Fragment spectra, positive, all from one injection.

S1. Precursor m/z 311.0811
WEAK: 85.0281,92.0491 [C6H6N+ (*c1ccc(N)cc1)],108.0439 [C6H6NO+],109.0474,125.0589,127.0491,141.0531,149.0598,154.0609 [C6H8N3O2+ (*Nc1cc(OC)nc(OC)n1)],155.0692 [C8H11O3+],157.0146,157.0801,173.0573,218.0230 [C6H8N3O4S+ (*S(=O)(=O)Nc1cc(OC)nc(OC)n1)],245.1029 [C12H13N4O2+ loss of H2O2S],246.1039,291.2167,309.1673,309.2250
STRONG: 156.0112 [C6H6NO2S+ (*S(=O)(=O)c1ccc(N)cc1)],156.0766 [C6H10N3O2+ (*Nc1cc(OC)nc(OC)n1)],311.0819 [C12H15N4O4S+ (precursor)]
What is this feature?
Likely Sulfadimethoxine, COc1cc(NS(=O)(=O)c2ccc(N)cc2)nc(OC)n1 (C12H14N4O4S, [M+H]+). Class: Benzene and substituted derivatives. RT = 3.2 min.
Candidates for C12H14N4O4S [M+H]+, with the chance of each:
- Sulfadimethoxine, COc1cc(NS(=O)(=O)c2ccc(N)cc2)nc(OC)n1, p=0.78
- sulphamoprine, COc1cc(OC)nc(NS(=O)(=O)c2ccc(N)cc2)n1, p=0.09
- Sulfadoxine, COc1ncnc(NS(=O)(=O)c2ccc(N)cc2)c1OC, p=0.05
- not listed, p=0.08

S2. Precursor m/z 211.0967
WEAK: 74.9748,77.0366,80.0492,95.0471,95.0830,106.0367,107.0494,110.1038,132.0455,134.0529,139.0772,142.1570,148.1198,149.0968,150.0655,156.0935,164.1117,168.0649,175.1110,191.0844
STRONG: 105.0333 [C7H5O+ benzoyl],149.0594 [C9H9O2+ (*CCOC(=O)c1ccccc1)]
Which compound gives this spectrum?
Likely 2-(2-Hydroxyethoxy)ethyl benzoate, O=C(OCCOCCO)c1ccccc1 (C11H14O4, [M+H]+). Class: Benzene and substituted derivatives. A better scan would help confirm this. RT = 3.2 min.
Candidates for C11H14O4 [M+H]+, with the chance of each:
- 2-(2-Hydroxyethoxy)ethyl benzoate, O=C(OCCOCCO)c1ccccc1, p=0.77
- not listed, p=0.23

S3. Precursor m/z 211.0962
WEAK: 77.0382 [C6H5+ phenyl],99.0806,105.0687,106.0380,107.0852 [C8H11+],109.0647,109.1002 [C8H13+],110.1042,123.0781,134.1049,135.1150,137.0946,150.0647,151.1491,152.0725,152.1510,153.0883,192.0910,193.1627,198.0835
STRONG: 105.0329 [C7H5O+ benzoyl],149.0597 [C9H9O2+ (*CCOC(=O)c1ccccc1)]
What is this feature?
Likely 2-(2-Hydroxyethoxy)ethyl benzoate, O=C(OCCOCCO)c1ccccc1 (C11H14O4, [M+H]+). Class: Benzene and substituted derivatives. A better scan would help confirm this. RT = 3.2 min.
Candidates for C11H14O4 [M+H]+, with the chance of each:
- 2-(2-Hydroxyethoxy)ethyl benzoate, O=C(OCCOCCO)c1ccccc1, p=0.71
- not listed, p=0.29

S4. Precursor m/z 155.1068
WEAK: 81.0324,81.0695 [C6H9+ loss of C3H6O2],83.0470,83.0839,85.0291 [C4H5O2+ loss of C5H10],91.0576,95.0475,96.0899,97.0295,99.0474,109.0629,113.0593 [C6H9O2+ loss of C3H6],119.0853 [C9H11+ loss of 2 H2O],127.1157,138.0994,140.0643
STRONG: 93.0700 [C7H9+ loss of C2H6O2],95.0862 [C7H11+ loss of C2H4O2],99.0785,109.1003 [C8H13+ loss of CH2O2],137.0966 [C9H13O+ loss of H2O],155.1067 [C9H15O2+ (precursor)]
Identity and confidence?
C9H15O2+; most likely C9H14O2 as [M+H]+. No structure assigned. Class: Lactones. A better scan would help confirm this. RT = 3.3 min.
Candidates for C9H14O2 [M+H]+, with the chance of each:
- Octahydrocoumarin, trans-(-)-, O=C1CCC2CCCCC2O1, p=0.30
- 5-pent-1-enyloxolan-2-one, CCCC=CC1CCC(=O)O1, p=0.16
- 5-(3-methylbut-1-enyl)oxolan-2-one, CC(C)C=CC1CCC(=O)O1, p=0.04
- 5-(2,2-dimethylcyclopropyl)oxolan-2-one, CC1(C)CC1C1CCC(=O)O1, p=0.03
- not listed, p=0.47

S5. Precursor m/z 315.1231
WEAK: 77.0385,85.0281 [C4H5O2+],95.0138,111.0809,117.0710,125.0953,131.0494 [C9H7O+],147.1225,150.0625,155.1046,159.0735,163.0718,169.0844,173.0514,207.1060,209.1545,295.1546,298.2376,313.1440,313.2128
STRONG: 105.0328 [C7H5O+ benzoyl],149.0597 [C9H9O2+ (*CCOC(=O)c1ccccc1)]
What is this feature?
Likely Diethylene glycol dibenzoate, O=C(OCCOCCOC(=O)c1ccccc1)c1ccccc1 (C18H18O5, [M+H]+). RT = 3.3 min.
Candidates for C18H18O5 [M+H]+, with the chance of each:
- Diethylene glycol dibenzoate, O=C(OCCOCCOC(=O)c1ccccc1)c1ccccc1, p=0.80
- not listed, p=0.20

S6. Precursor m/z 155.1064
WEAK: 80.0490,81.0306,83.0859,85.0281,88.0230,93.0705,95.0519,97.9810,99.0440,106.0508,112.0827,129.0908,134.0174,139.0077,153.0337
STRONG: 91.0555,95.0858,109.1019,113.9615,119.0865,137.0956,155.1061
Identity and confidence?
Composition C9H15O2+; not identified further. RT = 3.3 min

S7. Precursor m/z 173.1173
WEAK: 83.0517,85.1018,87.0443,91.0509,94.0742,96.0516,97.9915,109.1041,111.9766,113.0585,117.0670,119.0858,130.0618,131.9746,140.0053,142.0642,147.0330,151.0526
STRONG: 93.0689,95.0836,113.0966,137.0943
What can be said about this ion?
C9H17O3+; most likely C9H16O3 as [M+H]+. No structure assigned. RT = 3.3 min

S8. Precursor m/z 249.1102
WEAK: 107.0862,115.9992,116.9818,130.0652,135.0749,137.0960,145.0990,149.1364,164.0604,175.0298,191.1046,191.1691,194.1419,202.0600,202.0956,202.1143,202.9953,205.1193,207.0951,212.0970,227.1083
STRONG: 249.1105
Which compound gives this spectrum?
Best ion formula, uncertain: C12H18NaO4+. A better scan would help confirm this. RT = 3.3 min

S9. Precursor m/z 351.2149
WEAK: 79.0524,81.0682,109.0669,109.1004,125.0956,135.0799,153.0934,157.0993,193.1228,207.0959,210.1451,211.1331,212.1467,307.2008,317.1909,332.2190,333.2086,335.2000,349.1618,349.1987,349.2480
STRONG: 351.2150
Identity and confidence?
Best ion formula, uncertain: C18H32NaO5+. A better scan would help confirm this. RT = 3.3 min

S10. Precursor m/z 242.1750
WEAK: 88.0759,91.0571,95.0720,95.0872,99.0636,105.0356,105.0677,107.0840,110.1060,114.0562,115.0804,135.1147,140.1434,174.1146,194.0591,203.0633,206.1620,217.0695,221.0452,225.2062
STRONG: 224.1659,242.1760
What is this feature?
Best ion formula, uncertain: C13H24NO3+. RT = 3.3 min

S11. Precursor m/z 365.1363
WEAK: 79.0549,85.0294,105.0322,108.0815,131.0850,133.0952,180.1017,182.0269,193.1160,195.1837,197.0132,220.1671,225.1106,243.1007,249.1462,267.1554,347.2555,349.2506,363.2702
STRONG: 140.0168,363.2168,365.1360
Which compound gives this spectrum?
Best ion formula, uncertain: C20H22NaO5+. A better scan would help confirm this. RT = 3.3 min

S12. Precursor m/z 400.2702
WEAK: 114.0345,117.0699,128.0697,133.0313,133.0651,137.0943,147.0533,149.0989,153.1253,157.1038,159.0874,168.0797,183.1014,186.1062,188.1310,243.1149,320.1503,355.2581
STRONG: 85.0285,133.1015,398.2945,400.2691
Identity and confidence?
Best ion formula, uncertain: C21H38NO6+. A better scan would help confirm this. RT = 3.3 min

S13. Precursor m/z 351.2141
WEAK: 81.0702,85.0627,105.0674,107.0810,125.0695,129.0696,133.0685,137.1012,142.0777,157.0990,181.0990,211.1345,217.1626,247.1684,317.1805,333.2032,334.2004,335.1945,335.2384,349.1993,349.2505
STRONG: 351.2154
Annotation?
Best ion formula, uncertain: C18H32NaO5+. RT = 3.3 min

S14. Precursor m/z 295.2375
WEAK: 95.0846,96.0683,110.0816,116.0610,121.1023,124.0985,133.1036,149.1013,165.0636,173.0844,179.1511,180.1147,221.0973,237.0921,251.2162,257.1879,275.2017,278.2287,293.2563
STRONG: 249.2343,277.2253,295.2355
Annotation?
No annotation. RT = 3.3 min

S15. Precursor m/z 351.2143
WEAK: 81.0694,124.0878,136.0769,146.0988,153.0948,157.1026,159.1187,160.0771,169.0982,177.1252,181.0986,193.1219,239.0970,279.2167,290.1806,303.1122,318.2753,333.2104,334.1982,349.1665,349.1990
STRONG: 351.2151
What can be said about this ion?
Best ion formula, uncertain: C18H32NaO5+. A better scan would help confirm this. RT = 3.3 min

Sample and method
Species: Homo sapiens
Instrument: maXis
Material: stool
Extract: ethanol extraction
Recent antibiotic use: <1 month
Study: CMI - UVA Fecal Metabolomics 10.11.2018
Tags: CMI, GNPS, Fecal, Metabolomics
